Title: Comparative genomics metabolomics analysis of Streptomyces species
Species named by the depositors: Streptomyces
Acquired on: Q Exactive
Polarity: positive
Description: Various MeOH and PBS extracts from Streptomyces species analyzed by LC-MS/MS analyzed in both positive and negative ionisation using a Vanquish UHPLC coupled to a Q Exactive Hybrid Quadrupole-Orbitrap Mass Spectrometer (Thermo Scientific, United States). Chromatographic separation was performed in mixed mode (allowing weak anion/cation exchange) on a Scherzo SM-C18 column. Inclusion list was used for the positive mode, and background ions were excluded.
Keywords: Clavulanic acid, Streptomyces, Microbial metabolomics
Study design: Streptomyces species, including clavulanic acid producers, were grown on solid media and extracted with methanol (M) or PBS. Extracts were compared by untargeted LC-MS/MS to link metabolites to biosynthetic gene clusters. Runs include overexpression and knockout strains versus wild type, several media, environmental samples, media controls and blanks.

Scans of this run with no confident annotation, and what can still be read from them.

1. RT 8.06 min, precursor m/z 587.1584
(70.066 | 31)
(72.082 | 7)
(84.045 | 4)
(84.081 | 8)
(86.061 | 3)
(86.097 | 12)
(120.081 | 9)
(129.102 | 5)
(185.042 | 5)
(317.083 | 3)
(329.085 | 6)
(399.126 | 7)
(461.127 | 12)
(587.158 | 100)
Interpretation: Low-mass fragments fit 129.102 C6H13N2O+, 120.081 C8H10N+, 86.097 C5H12N+, 86.061 C4H8NO+, 84.081 C5H10N+, 84.045 C4H6NO+, 70.066 C4H8N+. Often a marker: 120.081 (phenylalanine immonium), 86.097 (leucine or isoleucine immonium), 84.081 (lysine or pipecolate immonium); isomers are possible.

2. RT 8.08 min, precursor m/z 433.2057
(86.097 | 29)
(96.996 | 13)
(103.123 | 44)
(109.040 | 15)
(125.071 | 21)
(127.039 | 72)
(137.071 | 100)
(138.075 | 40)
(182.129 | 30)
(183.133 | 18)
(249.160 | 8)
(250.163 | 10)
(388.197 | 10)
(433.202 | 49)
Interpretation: Low-mass fragments fit 137.071 C7H9N2O+, 127.039 C6H7O3+, 125.071 C6H9N2O+, 109.040 C5H5N2O+, 103.123 C5H15N2+, 86.097 C5H12N+. Often a marker: 86.097 (leucine or isoleucine immonium); isomers are possible.

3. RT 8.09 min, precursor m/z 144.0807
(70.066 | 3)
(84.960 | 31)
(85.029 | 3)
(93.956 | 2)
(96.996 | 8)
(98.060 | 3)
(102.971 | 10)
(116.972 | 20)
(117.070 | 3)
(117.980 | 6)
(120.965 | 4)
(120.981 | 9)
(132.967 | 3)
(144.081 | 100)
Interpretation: Tentative composition C10H10N+.
